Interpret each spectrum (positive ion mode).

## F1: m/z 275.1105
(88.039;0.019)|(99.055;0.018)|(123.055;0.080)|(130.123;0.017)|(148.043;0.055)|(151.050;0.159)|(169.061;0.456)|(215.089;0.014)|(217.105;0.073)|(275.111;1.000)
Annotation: The ion is C10H20NaO7+. Another ion of the same compound would help confirm this. tR 0.7 min.

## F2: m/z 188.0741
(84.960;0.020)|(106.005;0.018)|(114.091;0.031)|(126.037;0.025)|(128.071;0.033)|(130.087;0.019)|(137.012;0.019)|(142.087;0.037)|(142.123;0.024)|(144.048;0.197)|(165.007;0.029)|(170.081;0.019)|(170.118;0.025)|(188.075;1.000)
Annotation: Ion C8H14NO2S+, likely [M+H]+ of C8H13NO2S; structure open. tR 0.4 min.
Annotated peaks: 114.091: C6H12NO+ (loss of C2H2OS); 126.037: C6H8NS+ (loss of C2H6O2); 128.071: C6H10NO2+ (loss of C2H4S); 130.087: C6H12NO2+ (loss of C2H2S); 142.087: C7H12NO2+ (loss of CH2S); 144.048: C6H10NOS+ (loss of C2H4O); 188.075: precursor

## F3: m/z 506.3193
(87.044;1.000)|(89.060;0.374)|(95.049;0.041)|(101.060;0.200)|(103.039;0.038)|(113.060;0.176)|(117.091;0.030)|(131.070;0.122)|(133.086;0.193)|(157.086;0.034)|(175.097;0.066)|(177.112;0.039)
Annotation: Ion formula probably C21H48NO12+. Class: Organooxygen compounds. tR 2.8 min.
Annotated peaks: 87.044: C4H7O2+; 89.060: C4H9O2+; 95.049: C6H7O+; 101.060: C5H9O2+; 113.060: C6H9O2+; 131.070: C6H11O3+; 133.086: C6H13O3+; 175.097: C8H15O4+
Candidates for C21H44O12 [M+NH4]+, with the chance of each: OCCOCCOCC(COCCOCCO)(COCCOCCO)COCCOCCO (0.10); COC(O)COCCOCCOCCOCCOCCOCCOCCOCCOCCO (0.05); not listed (0.85)

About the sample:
Source given for the study: Homo sapiens
Acquired on: Q Exactive
Material: surface swab
Extract: ethanol
Setting: house
Dataset: Homechem LCMS data
